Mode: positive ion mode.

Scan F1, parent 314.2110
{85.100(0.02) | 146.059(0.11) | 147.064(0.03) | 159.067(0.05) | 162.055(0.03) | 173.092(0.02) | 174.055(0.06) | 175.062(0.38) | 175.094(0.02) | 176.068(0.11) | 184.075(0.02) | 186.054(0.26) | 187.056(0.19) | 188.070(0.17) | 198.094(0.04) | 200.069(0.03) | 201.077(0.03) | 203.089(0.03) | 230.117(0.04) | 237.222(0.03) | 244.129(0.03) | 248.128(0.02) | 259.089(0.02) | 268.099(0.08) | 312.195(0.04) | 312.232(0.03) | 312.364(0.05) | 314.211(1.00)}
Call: Ion C20H28NO2+, likely [M+H]+ of C20H27NO2; structure open. Likely class: Quinolines and derivatives. RT 7.6 min.
Assigned peaks: m/z 85.100 C6H13+ | m/z 146.059 C9H8NO+ | m/z 162.055 C9H8NO2+ | m/z 174.055 C10H8NO2+ | m/z 184.075 C12H10NO+ | m/z 186.054 C11H8NO2+ | m/z 188.070 C11H10NO2+ | m/z 200.069 C12H10NO2+ | m/z 230.117 C14H16NO2+ loss of C6H12 | m/z 314.211 C20H28NO2+ precursor
Structure candidates for C20H27NO2 [M+H]+, most likely first: CCCCCCCCC=CCc1[nH]c2ccccc2c(=O)c1O (in silico) (0.15) | 1-hydroxy-2-[(Z)-undec-4-enyl]quinolin-4-one, CCCCCCC=CCCCc1cc(=O)c2ccccc2n1O (0.04) | something else (0.81)

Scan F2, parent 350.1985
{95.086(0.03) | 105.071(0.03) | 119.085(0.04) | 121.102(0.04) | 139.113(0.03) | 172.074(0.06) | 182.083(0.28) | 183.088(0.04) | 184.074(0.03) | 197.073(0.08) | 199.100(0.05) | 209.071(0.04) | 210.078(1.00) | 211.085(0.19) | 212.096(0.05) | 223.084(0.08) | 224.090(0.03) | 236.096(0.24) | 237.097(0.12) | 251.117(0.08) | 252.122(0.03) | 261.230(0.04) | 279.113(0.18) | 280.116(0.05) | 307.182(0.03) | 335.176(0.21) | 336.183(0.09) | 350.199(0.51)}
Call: Candidate ion formulas, none certain: C16H32NO5S+ (score 0.11, explains 78%); C19H29ClN3O+ (score 0.09, explains 85%). RT 7.5 min.

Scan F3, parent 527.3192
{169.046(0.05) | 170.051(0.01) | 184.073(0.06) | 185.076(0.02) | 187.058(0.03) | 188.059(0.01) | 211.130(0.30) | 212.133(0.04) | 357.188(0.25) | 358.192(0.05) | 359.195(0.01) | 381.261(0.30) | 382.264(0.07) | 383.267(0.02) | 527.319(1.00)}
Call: Likely Rha-C10-C10, CCCCCCCC(CC(=O)O)OC(=O)CC(CCCCCCC)OC1OC(C)C(O)C(O)C1O or a close isomer (C26H48O9, [M+Na]+). Likely class: Fatty Acyls. RT 7.2 min.
Assigned peaks: m/z 169.046 C6H10NaO4+ | m/z 187.058 C6H12NaO5+ | m/z 211.130 C10H20NaO3+ | m/z 381.261 C20H38NaO5+ | m/z 527.319 C26H48NaO9+ precursor
Structure candidates for C26H48O9 [M+Na]+, most likely first: Rha-C10-C10, CCCCCCCC(CC(=O)O)OC(=O)CC(CCCCCCC)OC1OC(C)C(O)C(O)C1O (0.81) | something else (0.19)

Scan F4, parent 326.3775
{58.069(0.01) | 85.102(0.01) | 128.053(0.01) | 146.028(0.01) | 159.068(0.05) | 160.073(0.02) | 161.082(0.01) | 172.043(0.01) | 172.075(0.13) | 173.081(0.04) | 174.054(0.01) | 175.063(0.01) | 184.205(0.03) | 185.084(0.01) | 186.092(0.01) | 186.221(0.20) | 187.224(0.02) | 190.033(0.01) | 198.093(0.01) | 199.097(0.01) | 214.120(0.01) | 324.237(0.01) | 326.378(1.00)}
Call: [M]+ of C22H48N: Didecyl-dimethylammonium, CCCCCCCCCC[N+](C)(C)CCCCCCCCCC, or an isomer much like it. RT 7.4 min.

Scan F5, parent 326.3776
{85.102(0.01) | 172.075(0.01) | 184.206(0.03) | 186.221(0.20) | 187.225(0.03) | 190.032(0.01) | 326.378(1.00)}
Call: Likely Didecyl-dimethylammonium, CCCCCCCCCC[N+](C)(C)CCCCCCCCCC or a close isomer (C22H48N, [M]+). Likely class: Organonitrogen compounds. RT 7.4 min.
Assigned peaks: m/z 184.206 C12H26N+ | m/z 186.221 C12H28N+ | m/z 326.378 C22H48N+ precursor
Structure candidates for C22H48N [M]+, most likely first: Didecyl-dimethylammonium, CCCCCCCCCC[N+](C)(C)CCCCCCCCCC (0.81) | something else (0.19)

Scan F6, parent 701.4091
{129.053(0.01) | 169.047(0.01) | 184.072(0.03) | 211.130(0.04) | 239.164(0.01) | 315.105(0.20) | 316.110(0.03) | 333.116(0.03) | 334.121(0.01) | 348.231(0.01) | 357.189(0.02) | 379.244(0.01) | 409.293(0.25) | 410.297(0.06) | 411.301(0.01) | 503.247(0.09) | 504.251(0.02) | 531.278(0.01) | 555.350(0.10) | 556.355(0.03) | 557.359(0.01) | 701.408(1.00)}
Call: [M+Na]+ of C34H62O13; a weak lead is CCCCCCCCCC(CC(=O)O)OC(=O)CC(CCCCCCC)OC1OC(C)C(O)C(O)C1OC1OC(C)C(O)C(O)C1O or something close to it. Likely class: Fatty Acyls. RT 7.5 min.
Assigned peaks: m/z 211.130 C10H20NaO3+ | m/z 555.350 C28H52NaO9+ | m/z 701.408 C34H62NaO13+ precursor
Structure candidates for C34H62O13 [M+Na]+, most likely first: CCCCCCCCCC(CC(=O)O)OC(=O)CC(CCCCCCC)OC1OC(C)C(O)C(O)C1OC1OC(C)C(O)C(O)C1O (0.38) | something else (0.62)

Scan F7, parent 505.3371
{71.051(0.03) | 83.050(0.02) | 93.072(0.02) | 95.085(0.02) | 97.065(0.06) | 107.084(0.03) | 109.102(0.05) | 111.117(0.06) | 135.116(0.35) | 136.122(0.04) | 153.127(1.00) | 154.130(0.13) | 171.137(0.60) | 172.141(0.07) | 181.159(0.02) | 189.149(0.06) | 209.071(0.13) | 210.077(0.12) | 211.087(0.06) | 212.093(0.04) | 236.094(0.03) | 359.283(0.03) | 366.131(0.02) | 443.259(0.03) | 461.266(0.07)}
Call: Likely Rha-C10-C10, CCCCCCCC(CC(=O)O)OC(=O)CC(CCCCCCC)OC1OC(C)C(O)C(O)C1O or a close isomer (C26H48O9, [M+H]+). Likely class: Fatty Acyls. RT 7.3 min.
Assigned peaks: m/z 97.065 C6H9O+ | m/z 109.102 C8H13+ | m/z 111.117 C8H15+ | m/z 135.116 C10H15+ | m/z 153.127 C10H17O+ | m/z 171.137 C10H19O2+ | m/z 189.149 C10H21O3+
Structure candidates for C26H48O9 [M+H]+, most likely first: Rha-C10-C10, CCCCCCCC(CC(=O)O)OC(=O)CC(CCCCCCC)OC1OC(C)C(O)C(O)C1O (0.76) | something else (0.24)

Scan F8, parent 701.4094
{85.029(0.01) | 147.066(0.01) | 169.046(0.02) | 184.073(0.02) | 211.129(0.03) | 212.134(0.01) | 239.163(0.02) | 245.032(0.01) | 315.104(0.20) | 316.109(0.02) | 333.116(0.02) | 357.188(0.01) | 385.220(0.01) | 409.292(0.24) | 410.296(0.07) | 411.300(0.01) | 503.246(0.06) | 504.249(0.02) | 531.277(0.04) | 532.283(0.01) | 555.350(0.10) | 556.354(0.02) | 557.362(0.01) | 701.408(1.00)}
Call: [M+Na]+ of C34H62O13; a weak lead is CCCCCCCCCC(CC(=O)O)OC(=O)CC(CCCCCCC)OC1OC(C)C(O)C(O)C1OC1OC(C)C(O)C(O)C1O or something close to it. Likely class: Fatty Acyls. RT 7.4 min.
Assigned peaks: m/z 85.029 C4H5O2+ | m/z 169.046 C6H10NaO4+ | m/z 211.129 C10H20NaO3+ | m/z 315.104 C12H20NaO8+ | m/z 555.350 C28H52NaO9+ | m/z 701.408 C34H62NaO13+ precursor
Structure candidates for C34H62O13 [M+Na]+, most likely first: CCCCCCCCCC(CC(=O)O)OC(=O)CC(CCCCCCC)OC1OC(C)C(O)C(O)C1OC1OC(C)C(O)C(O)C1O (0.38) | something else (0.62)

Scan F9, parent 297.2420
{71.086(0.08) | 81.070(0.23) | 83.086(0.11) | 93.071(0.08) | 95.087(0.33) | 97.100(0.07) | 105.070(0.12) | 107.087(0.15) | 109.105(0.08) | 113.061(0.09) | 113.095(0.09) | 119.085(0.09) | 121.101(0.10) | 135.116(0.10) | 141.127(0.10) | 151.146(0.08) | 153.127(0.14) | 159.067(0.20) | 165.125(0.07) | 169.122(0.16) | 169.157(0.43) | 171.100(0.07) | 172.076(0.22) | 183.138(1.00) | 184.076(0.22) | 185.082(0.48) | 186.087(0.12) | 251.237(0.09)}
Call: Ion C18H33O3+, likely [M+H]+ of C18H32O3; structure open. RT 7.3 min.
Assigned peaks: m/z 71.086 C5H11+ | m/z 81.070 C6H9+ | m/z 83.086 C6H11+ | m/z 93.071 C7H9+ | m/z 95.087 C7H11+ | m/z 97.100 C7H13+ | m/z 105.070 C8H9+ | m/z 113.061 C6H9O2+ | m/z 113.095 C7H13O+ | m/z 119.085 C9H11+ | m/z 121.101 C9H13+ | m/z 135.116 C10H15+ | m/z 141.127 C9H17O+ | m/z 153.127 C10H17O+ | m/z 169.122 C10H17O2+ | m/z 169.157 C11H21O+ | m/z 171.100 C9H15O3+ | m/z 183.138 C11H19O2+ | m/z 251.237 C17H31O+ loss of CH2O2

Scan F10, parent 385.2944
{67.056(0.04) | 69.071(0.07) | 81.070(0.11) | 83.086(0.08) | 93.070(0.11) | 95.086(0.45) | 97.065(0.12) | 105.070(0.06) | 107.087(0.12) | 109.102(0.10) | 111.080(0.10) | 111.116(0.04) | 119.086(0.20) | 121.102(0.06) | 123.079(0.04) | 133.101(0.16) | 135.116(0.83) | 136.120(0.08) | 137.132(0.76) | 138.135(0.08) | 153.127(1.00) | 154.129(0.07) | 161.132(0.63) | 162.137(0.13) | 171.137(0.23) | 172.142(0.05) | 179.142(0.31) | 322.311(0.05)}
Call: Best ion formula, uncertain: C22H41O5+. RT 7.7 min.
Assigned peaks: m/z 69.071 C5H9+ | m/z 81.070 C6H9+ | m/z 83.086 C6H11+ | m/z 93.070 C7H9+ | m/z 95.086 C7H11+ | m/z 97.065 C6H9O+ | m/z 105.070 C8H9+ | m/z 109.102 C8H13+ | m/z 111.080 C7H11O+ | m/z 111.116 C8H15+ | m/z 119.086 C9H11+ | m/z 121.102 C9H13+ | m/z 133.101 C10H13+ | m/z 135.116 C10H15+ | m/z 137.132 C10H17+ | m/z 153.127 C10H17O+ | m/z 161.132 C12H17+ | m/z 171.137 C10H19O2+ | m/z 179.142 C12H19O+

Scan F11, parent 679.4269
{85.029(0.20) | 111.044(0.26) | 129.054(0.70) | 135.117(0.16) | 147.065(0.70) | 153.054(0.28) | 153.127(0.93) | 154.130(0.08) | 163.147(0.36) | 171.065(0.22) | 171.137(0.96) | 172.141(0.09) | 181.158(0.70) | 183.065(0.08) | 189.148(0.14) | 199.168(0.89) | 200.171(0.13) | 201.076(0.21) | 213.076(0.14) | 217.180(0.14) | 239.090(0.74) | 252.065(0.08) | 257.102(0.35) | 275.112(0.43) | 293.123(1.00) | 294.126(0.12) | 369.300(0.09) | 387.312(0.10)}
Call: [M+H]+ of C34H62O13; a weak lead is CCCCCCCCCC(CC(=O)OC(CCCCCCC)CC(=O)O)OC1OC(C)C(O)C(O)C1OC1OC(C)C(O)C(O)C1O or something close to it. RT 7.4 min.
Assigned peaks: m/z 85.029 C4H5O2+ | m/z 111.044 C6H7O2+ | m/z 129.054 C6H9O3+ | m/z 135.117 C10H15+ | m/z 147.065 C6H11O4+ | m/z 153.054 C8H9O3+ | m/z 153.127 C10H17O+ | m/z 163.147 C12H19+ | m/z 171.065 C8H11O4+ | m/z 171.137 C10H19O2+ | m/z 181.158 C12H21O+ | m/z 183.065 C9H11O4+ | m/z 189.148 C10H21O3+ | m/z 199.168 C12H23O2+ | m/z 201.076 C9H13O5+ | m/z 213.076 C10H13O5+ | m/z 217.180 C12H25O3+ | m/z 239.090 C12H15O5+ | m/z 257.102 C12H17O6+ | m/z 275.112 C12H19O7+ | m/z 293.123 C12H21O8+ | m/z 369.300 C22H41O4+ | m/z 387.312 C22H43O5+
Structure candidates for C34H62O13 [M+H]+, most likely first: CCCCCCCCCC(CC(=O)OC(CCCCCCC)CC(=O)O)OC1OC(C)C(O)C(O)C1OC1OC(C)C(O)C(O)C1O (0.18) | CCCCCCCCCC(CC(=O)O)OC(=O)CC(CCCCCCC)OC1OC(C)C(O)C(O)C1OC1OC(C)C(O)C(O)C1O (0.14) | something else (0.68)

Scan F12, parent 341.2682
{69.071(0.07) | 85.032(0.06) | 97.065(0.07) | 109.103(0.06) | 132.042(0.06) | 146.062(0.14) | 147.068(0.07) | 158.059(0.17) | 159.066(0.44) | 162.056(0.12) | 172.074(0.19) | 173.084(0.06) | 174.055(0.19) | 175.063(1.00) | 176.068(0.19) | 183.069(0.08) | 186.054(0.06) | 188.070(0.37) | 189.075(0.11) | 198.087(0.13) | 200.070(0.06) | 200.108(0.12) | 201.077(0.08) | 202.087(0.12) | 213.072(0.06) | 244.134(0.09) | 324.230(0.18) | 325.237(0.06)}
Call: Best ion formula, uncertain: C20H37O4+. This spectrum alone may not be enough to confirm it. RT 7.3 min.

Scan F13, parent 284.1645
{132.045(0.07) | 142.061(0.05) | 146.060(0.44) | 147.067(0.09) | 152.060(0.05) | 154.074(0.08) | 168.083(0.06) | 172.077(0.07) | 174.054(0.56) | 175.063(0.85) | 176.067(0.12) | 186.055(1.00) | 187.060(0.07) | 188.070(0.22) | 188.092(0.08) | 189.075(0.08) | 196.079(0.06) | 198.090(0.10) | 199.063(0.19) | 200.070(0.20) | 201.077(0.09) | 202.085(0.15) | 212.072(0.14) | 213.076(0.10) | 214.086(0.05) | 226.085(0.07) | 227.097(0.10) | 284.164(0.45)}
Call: Best ion formula, uncertain: C18H22NO2+. This spectrum alone may not be enough to confirm it. RT 7.6 min.
Assigned peaks: m/z 132.045 C8H6NO+ | m/z 146.060 C9H8NO+ | m/z 172.077 C11H10NO+ | m/z 174.054 C10H8NO2+ | m/z 186.055 C11H8NO2+ loss of C7H14 | m/z 188.070 C11H10NO2+ loss of C7H12 | m/z 198.090 C13H12NO+ loss of C5H10O | m/z 200.070 C12H10NO2+ loss of C6H12 | m/z 202.085 C12H12NO2+ loss of C6H10 | m/z 212.072 C13H10NO2+ loss of C5H12 | m/z 214.086 C13H12NO2+ loss of C5H10 | m/z 226.085 C14H12NO2+ loss of C4H10 | m/z 284.164 C18H22NO2+ precursor

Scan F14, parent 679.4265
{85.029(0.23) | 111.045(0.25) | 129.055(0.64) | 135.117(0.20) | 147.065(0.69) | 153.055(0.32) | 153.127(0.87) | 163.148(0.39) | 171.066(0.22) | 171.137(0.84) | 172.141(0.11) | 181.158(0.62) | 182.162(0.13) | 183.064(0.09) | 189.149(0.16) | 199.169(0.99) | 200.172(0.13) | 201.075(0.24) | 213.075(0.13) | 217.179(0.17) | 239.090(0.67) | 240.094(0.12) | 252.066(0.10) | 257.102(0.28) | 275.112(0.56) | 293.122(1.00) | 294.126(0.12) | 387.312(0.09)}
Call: [M+H]+ of C34H62O13; a weak lead is CCCCCCCCCC(CC(=O)OC(CCCCCCC)CC(=O)O)OC1OC(C)C(O)C(O)C1OC1OC(C)C(O)C(O)C1O or something close to it. Likely class: Fatty Acyls. RT 7.5 min.
Assigned peaks: m/z 85.029 C4H5O2+ | m/z 111.045 C6H7O2+ | m/z 129.055 C6H9O3+ | m/z 135.117 C10H15+ | m/z 147.065 C6H11O4+ | m/z 153.055 C8H9O3+ | m/z 153.127 C10H17O+ | m/z 163.148 C12H19+ | m/z 171.066 C8H11O4+ | m/z 171.137 C10H19O2+ | m/z 181.158 C12H21O+ | m/z 183.064 C9H11O4+ | m/z 189.149 C10H21O3+ | m/z 199.169 C12H23O2+ | m/z 201.075 C9H13O5+ | m/z 213.075 C10H13O5+ | m/z 217.179 C12H25O3+ | m/z 239.090 C12H15O5+ | m/z 257.102 C12H17O6+ | m/z 275.112 C12H19O7+ | m/z 293.122 C12H21O8+ | m/z 387.312 C22H43O5+
Structure candidates for C34H62O13 [M+H]+, most likely first: CCCCCCCCCC(CC(=O)OC(CCCCCCC)CC(=O)O)OC1OC(C)C(O)C(O)C1OC1OC(C)C(O)C(O)C1O (0.18) | CCCCCCCCCC(CC(=O)O)OC(=O)CC(CCCCCCC)OC1OC(C)C(O)C(O)C1OC1OC(C)C(O)C(O)C1O (0.14) | something else (0.68)

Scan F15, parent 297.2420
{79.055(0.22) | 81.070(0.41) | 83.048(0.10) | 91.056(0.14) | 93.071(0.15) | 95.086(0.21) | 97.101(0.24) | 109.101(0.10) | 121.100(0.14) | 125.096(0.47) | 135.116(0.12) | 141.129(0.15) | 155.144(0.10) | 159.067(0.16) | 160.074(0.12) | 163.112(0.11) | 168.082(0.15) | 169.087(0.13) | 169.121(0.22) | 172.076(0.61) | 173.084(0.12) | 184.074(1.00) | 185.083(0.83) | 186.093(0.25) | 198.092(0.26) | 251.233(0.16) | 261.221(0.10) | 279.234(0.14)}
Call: Small ions: 109.101 C8H13+, 97.101 C7H13+, 95.086 C7H11+, 81.070 C6H9+, 79.055 C6H7+. RT 7.3 min.

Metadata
Organism or sample type: Pseudomonas aeruginosa
Acquired on: impact
Preparation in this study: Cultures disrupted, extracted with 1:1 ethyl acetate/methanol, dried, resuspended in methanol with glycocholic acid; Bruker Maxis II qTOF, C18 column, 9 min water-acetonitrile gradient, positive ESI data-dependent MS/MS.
Porcine gastric mucin % w/v: 0.5
Setting: static 24-well plate, 37 C
Strain: PAO1
Time: 72 h
Medium: Romling artificial sputum medium
Title: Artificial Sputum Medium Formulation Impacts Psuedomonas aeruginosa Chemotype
Keywords: artificial sputum medium, ASM, Biofilm
MassIVE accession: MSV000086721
